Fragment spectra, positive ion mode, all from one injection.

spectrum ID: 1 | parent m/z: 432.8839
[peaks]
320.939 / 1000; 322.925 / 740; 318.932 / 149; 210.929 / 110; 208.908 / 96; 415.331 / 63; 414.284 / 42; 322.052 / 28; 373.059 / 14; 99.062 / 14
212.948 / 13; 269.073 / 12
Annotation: Reads as inorganic or metal-containing ion. A better scan would help confirm this. Retention 81.7 min.

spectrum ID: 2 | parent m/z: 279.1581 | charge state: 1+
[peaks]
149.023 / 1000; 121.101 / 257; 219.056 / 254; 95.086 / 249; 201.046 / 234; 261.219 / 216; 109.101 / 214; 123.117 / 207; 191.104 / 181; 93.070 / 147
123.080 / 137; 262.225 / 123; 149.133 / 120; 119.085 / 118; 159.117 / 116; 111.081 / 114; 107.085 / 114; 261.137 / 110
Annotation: Likely formula C16H22O4 ([M+H]+, ion C16H23O4+). Class: Benzene and substituted derivatives. Retention 81.7 min.
Candidates for C16H22O4 [M+H]+, with the chance of each: Dibutyl phthalate, CCCCOC(=O)c1ccccc1C(=O)OCCCC 7%; Octyl hydrogen phthalate, CCCCCCCCOC(=O)c1ccccc1C(=O)O 3%; something else 90%
Peaks: 93.070 C7H9+; 95.086 C7H11+; 107.085 C8H11+; 109.101 C8H13+; 119.085 C9H11+; 121.101 C9H13+; 123.080 C8H11O+; 123.117 C9H15+; 149.023 C8H5O3+; 149.133 C11H17+; 159.117 C12H15+

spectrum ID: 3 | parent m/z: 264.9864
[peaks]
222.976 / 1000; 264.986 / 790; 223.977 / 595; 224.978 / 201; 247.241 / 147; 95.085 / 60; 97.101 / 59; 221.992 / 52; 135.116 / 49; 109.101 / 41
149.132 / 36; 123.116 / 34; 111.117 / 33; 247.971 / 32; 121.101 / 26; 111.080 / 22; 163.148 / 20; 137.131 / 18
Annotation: Neutral losses: C2H2O to 222.976. Retention 81.8 min.

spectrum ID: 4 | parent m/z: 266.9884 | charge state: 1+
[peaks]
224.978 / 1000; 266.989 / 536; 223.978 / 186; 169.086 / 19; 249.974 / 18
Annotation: Reads as inorganic or metal-containing ion. Retention 81.9 min.

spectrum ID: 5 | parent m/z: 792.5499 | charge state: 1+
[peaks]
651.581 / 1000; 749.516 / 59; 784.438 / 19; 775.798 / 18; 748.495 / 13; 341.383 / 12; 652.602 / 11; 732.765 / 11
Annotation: Composition C45H79NO8P+; not identified further. A better scan would help confirm this. Retention 81.9 min.

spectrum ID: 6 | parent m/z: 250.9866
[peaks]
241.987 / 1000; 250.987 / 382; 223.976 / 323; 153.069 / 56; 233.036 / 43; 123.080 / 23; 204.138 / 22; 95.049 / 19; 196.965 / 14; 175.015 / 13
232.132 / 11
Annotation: Reads as inorganic or metal-containing ion. Retention 81.9 min.

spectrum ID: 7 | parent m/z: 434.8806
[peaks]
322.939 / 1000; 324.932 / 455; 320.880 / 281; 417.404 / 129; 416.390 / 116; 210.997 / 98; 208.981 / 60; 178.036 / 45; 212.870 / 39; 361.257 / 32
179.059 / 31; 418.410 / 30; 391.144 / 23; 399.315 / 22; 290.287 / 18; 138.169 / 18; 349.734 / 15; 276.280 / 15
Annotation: Reads as inorganic or metal-containing ion. A better scan would help confirm this. Retention 81.9 min.

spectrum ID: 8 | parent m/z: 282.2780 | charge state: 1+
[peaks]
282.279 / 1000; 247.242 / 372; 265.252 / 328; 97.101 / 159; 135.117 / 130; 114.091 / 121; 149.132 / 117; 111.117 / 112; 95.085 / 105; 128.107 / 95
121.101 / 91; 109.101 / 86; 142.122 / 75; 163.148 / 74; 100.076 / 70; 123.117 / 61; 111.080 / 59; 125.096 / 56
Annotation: Tentatively the lipid FA 18:1 amide (C18H35NO, [M+H]+). Retention 82.0 min.
Peaks: 95.085 C7H11+; 97.101 C7H13+; 100.076 C5H10NO+; 109.101 C8H13+; 111.080 C7H11O+; 111.117 C8H15+; 114.091 C6H12NO+; 121.101 C9H13+; 123.117 C9H15+; 125.096 C8H13O+; 128.107 C7H14NO+; 135.117 C10H15+; 142.122 C8H16NO+; 149.132 C11H17+; 247.242 C18H31+ loss of H2O + NH3; 265.252 C18H33O+ loss of NH3; 282.279 precursor

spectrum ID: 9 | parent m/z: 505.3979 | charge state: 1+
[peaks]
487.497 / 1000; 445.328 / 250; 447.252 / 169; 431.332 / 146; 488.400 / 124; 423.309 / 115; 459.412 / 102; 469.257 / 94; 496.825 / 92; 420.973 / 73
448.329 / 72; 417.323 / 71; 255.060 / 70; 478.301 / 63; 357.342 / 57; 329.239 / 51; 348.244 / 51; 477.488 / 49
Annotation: Ion formula probably C30H53N2O4+. A better scan would help confirm this. Much of the strong signal is not assigned to this ion. Retention 82.0 min.

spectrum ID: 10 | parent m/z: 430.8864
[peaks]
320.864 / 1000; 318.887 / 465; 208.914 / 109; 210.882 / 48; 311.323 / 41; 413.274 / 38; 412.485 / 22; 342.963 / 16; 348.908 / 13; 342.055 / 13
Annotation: Reads as inorganic or metal-containing ion. A better scan would help confirm this. Retention 82.0 min.

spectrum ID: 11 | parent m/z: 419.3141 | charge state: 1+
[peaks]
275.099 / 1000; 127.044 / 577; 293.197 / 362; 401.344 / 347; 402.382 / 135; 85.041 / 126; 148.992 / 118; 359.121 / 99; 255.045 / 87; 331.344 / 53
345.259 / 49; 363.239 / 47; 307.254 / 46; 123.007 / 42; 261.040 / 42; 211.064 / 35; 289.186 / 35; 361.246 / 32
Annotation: Ion formula probably C26H43O4+. A better scan would help confirm this. Much of the strong signal is not assigned to this ion. Retention 82.1 min.

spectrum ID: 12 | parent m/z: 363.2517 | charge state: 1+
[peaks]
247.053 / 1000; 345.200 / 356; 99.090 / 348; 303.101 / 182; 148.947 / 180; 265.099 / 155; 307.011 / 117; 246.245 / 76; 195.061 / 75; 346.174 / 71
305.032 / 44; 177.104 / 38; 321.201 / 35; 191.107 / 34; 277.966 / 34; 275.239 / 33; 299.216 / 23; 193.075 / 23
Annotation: Ion formula probably C22H35O4+. A better scan would help confirm this. Much of the strong signal is not assigned to this ion. Retention 82.2 min.

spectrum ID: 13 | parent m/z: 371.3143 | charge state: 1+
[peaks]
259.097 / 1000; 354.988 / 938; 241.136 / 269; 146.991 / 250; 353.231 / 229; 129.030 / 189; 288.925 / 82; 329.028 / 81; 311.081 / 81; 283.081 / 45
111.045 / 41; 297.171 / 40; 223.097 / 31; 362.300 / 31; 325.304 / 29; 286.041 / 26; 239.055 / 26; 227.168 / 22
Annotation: Composition C22H43O4+; not identified further. A better scan would help confirm this. Much of the strong signal is not assigned to this ion. Retention 82.2 min.

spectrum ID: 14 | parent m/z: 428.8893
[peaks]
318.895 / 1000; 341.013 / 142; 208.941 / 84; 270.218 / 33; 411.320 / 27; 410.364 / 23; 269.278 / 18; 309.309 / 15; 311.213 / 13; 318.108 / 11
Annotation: Reads as inorganic or metal-containing ion. Retention 82.3 min.

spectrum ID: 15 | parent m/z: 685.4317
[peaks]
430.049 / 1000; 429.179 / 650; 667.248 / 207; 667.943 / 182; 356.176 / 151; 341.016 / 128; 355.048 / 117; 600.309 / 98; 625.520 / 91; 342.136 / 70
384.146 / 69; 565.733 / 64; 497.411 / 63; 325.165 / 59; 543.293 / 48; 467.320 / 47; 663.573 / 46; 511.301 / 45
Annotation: Composition C42H63NaO4P+; not identified further. Another ion of the same compound would help confirm this. Retention 82.3 min.

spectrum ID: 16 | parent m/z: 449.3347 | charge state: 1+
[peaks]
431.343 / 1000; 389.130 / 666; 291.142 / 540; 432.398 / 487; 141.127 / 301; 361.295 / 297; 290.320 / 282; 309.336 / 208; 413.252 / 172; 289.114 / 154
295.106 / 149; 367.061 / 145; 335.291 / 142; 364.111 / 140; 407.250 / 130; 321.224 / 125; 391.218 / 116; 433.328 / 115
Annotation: Ion formula probably C26H45N2O4+. A better scan would help confirm this. Retention 82.4 min.

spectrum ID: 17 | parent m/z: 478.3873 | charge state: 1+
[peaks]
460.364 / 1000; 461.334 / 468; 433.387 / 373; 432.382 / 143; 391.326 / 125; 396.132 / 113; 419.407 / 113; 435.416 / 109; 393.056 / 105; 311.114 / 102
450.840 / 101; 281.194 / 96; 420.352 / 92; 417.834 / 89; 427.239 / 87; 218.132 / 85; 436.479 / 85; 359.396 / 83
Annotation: Neutral losses: CH2O2 to 432.382. Retention 82.4 min.

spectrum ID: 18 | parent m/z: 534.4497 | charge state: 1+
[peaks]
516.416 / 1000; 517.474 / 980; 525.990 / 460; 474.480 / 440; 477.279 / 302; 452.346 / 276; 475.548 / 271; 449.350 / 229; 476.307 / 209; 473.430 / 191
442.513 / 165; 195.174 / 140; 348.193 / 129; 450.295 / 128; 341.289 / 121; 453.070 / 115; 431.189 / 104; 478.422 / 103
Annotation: Ion formula probably C33H60NO4+. Retention 82.4 min.

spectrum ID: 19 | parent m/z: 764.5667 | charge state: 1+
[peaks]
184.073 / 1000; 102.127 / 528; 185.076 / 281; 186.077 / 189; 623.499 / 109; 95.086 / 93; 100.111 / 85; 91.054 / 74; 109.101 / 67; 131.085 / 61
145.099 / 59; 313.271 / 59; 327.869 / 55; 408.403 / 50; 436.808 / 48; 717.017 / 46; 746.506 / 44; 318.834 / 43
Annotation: Low-mass fragments fit 131.085 C10H11+, 109.101 C8H13+, 102.127 C6H16N+, 100.111 C6H14N+, 95.086 C7H11+, 91.054 C7H7+. Retention 82.5 min.

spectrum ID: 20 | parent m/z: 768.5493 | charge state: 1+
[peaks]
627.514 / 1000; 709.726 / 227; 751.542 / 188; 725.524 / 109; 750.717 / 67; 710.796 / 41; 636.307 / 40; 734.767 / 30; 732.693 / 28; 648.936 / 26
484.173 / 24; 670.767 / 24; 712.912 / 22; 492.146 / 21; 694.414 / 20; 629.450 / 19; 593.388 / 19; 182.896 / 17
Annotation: Tentatively the lipid PE 38:4 (C43H78NO8P, [M+H]+). A better scan would help confirm this. Retention 82.5 min.

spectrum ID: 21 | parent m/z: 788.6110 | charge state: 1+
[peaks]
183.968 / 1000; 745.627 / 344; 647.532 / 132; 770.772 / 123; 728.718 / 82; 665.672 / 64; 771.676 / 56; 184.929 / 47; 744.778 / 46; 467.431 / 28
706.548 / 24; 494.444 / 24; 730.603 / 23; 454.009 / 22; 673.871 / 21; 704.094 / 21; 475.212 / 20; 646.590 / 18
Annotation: Ion formula probably C44H87NO8P+. A better scan would help confirm this. Retention 82.6 min.

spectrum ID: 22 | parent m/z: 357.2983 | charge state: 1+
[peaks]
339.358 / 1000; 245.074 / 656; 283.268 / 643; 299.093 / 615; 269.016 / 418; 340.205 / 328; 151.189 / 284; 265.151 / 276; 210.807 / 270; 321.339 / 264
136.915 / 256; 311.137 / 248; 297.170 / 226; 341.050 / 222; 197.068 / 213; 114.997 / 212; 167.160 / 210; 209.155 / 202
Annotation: Ion formula probably C21H41O4+. A better scan would help confirm this. Much of the strong signal is not assigned to this ion. Retention 82.7 min.

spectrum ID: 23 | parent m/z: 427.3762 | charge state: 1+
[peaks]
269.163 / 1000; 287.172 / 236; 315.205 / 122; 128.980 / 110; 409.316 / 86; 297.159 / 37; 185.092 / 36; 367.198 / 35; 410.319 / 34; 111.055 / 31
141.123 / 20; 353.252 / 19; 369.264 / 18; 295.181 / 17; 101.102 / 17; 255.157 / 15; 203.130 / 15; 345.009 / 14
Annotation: Composition C26H51O4+; not identified further. A better scan would help confirm this. Much of the strong signal is not assigned to this ion. Retention 82.7 min.

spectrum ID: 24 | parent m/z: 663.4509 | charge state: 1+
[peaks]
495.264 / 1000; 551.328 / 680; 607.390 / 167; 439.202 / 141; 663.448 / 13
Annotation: [M+H]+ of C42H63O4P, probably Tris(2,4-di-tert-butylphenyl)phosphate, CC(C)(C)c1ccc(OP(=O)(Oc2ccc(C(C)(C)C)cc2C(C)(C)C)Oc2ccc(C(C)(C)C)cc2C(C)(C)C)c(C(C)(C)C)c1. Class: Organic phosphoric acids and derivatives. Retention 82.8 min.
Candidates for C42H63O4P [M+H]+, with the chance of each: Tris(2,4-di-tert-butylphenyl)phosphate, CC(C)(C)c1ccc(OP(=O)(Oc2ccc(C(C)(C)C)cc2C(C)(C)C)Oc2ccc(C(C)(C)C)cc2C(C)(C)C)c(C(C)(C)C)c1 80%; tris(3,5-ditert-butylphenyl) phosphate, CC(C)(C)c1cc(OP(=O)(Oc2cc(C(C)(C)C)cc(C(C)(C)C)c2)Oc2cc(C(C)(C)C)cc(C(C)(C)C)c2)cc(C(C)(C)C)c1 4%; something else 16%
Peaks: 439.202 C26H32O4P+; 495.264 C30H40O4P+; 551.328 C34H48O4P+; 607.390 C38H56O4P+ loss of C4H8; 663.448 precursor

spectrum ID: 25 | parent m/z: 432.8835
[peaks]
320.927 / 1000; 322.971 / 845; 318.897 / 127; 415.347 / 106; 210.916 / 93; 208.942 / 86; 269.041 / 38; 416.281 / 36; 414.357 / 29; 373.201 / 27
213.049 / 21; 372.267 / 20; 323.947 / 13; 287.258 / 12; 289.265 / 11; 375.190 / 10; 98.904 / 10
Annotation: Reads as inorganic or metal-containing ion. A better scan would help confirm this. Retention 82.9 min.

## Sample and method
Sample origin: Mus musculus
MS platform: LTQ Orbitrap Velos
Preparation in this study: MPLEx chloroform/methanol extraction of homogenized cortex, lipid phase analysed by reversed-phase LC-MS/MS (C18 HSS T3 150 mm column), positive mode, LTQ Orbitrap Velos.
Treatment: mock (PBS)
Material: brain cortex
Extract: MPLEx chloroform/methanol, lipid phase
Method: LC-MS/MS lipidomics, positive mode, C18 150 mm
Strain: C57BL/6J
Time: 4 days
Project: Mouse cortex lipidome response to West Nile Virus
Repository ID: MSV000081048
